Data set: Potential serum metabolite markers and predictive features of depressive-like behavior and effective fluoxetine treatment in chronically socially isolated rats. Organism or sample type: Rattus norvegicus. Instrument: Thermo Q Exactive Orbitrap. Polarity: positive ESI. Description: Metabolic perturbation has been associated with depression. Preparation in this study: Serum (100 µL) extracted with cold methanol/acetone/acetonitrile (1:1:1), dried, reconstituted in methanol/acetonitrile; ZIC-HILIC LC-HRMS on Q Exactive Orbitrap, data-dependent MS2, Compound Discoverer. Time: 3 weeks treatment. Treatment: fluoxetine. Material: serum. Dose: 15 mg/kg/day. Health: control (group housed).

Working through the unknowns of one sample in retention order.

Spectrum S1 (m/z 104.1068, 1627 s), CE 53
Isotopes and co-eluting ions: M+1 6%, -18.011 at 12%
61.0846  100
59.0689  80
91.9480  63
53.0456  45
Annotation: Ion formula C5H14NO+; adduct and structure open. A better scan would help confirm this. Some main peaks are unassigned, so the spectrum may be mixed.

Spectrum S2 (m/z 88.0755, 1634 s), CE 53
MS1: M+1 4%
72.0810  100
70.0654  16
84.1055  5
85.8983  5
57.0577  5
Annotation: Ion C4H10NO+, likely [M+H]+ of C4H9NO; structure open.

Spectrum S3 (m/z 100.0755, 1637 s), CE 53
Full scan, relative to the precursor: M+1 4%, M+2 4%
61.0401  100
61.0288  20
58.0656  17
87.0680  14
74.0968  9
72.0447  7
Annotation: Ion formula C5H10NO+; adduct and structure open. Some main peaks are unassigned, so the spectrum may be mixed.

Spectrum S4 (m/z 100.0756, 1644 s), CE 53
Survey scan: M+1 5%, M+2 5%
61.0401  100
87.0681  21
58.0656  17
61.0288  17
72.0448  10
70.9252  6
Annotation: Ion formula C5H10NO+; adduct and structure open. Some main peaks are unassigned, so the spectrum may be mixed.

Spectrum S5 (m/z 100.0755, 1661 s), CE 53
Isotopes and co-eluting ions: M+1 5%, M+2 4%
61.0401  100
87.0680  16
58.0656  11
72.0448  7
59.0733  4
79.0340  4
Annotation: Ion formula C5H10NO+; adduct and structure open. Some main peaks are unassigned, so the spectrum may be mixed.

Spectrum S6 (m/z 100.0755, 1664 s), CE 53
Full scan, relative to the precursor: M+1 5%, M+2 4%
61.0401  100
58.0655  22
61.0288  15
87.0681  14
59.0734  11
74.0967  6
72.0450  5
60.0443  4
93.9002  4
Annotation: Ion formula C5H10NO+; adduct and structure open. Some main peaks are unassigned, so the spectrum may be mixed.

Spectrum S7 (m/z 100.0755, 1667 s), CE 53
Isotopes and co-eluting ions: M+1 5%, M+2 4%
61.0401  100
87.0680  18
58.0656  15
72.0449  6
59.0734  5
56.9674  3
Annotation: Ion C5H10NO+, likely [M+H]+ of C5H9NO; structure open. Some main peaks are unassigned, so the spectrum may be mixed.

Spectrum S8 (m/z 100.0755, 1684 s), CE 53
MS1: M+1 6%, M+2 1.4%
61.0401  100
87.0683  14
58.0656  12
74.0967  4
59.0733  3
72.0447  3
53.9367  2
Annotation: Ion formula C5H10NO+; adduct and structure open. Some main peaks are unassigned, so the spectrum may be mixed.

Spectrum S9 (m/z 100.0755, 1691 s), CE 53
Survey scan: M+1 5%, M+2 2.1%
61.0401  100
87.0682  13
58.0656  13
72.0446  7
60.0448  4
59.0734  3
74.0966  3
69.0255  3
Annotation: Ion C5H10NO+, likely [M+H]+ of C5H9NO; structure open. Some main peaks are unassigned, so the spectrum may be mixed.

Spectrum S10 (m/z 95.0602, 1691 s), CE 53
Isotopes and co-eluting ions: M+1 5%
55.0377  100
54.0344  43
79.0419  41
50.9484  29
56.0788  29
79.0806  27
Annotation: Ion formula probably C5H7N2+. A better scan would help confirm this. Some main peaks are unassigned, so the spectrum may be mixed.

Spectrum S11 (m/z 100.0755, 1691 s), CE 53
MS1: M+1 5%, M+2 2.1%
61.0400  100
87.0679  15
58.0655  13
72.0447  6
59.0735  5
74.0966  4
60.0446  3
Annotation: Ion formula C5H10NO+; adduct and structure open. Some main peaks are unassigned, so the spectrum may be mixed.

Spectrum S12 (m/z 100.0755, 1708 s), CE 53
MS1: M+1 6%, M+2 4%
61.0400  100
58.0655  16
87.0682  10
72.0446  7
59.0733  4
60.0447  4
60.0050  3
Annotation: Ion formula C5H10NO+; adduct and structure open. Some main peaks are unassigned, so the spectrum may be mixed.

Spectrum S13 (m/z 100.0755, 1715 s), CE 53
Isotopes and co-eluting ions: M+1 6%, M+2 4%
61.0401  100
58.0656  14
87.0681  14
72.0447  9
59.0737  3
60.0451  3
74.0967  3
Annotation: Ion formula C5H10NO+; adduct and structure open. Some main peaks are unassigned, so the spectrum may be mixed.

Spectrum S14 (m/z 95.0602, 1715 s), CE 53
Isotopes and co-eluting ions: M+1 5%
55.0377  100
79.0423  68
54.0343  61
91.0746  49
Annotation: Ion formula probably C5H7N2+. Some main peaks are unassigned, so the spectrum may be mixed.

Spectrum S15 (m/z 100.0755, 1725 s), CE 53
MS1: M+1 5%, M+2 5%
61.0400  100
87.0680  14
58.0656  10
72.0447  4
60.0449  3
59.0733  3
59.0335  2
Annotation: Ion formula C5H10NO+; adduct and structure open. Some main peaks are unassigned, so the spectrum may be mixed.

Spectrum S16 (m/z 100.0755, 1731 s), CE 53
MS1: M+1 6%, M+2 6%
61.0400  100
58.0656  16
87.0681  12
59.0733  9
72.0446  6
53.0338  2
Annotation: Ion formula C5H10NO+; adduct and structure open. Some main peaks are unassigned, so the spectrum may be mixed.

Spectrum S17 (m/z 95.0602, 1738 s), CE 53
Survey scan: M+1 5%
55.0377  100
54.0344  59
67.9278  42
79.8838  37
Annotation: Ion formula probably C5H7N2+. Some main peaks are unassigned, so the spectrum may be mixed.

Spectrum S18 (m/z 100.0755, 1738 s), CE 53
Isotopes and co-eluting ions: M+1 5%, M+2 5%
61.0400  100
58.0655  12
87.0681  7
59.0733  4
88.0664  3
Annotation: Ion formula C5H10NO+; adduct and structure open. Some main peaks are unassigned, so the spectrum may be mixed.

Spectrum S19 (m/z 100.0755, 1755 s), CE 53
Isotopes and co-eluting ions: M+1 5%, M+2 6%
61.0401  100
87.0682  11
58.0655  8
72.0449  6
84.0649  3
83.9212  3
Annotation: Ion formula C5H10NO+; adduct and structure open. Some main peaks are unassigned, so the spectrum may be mixed.
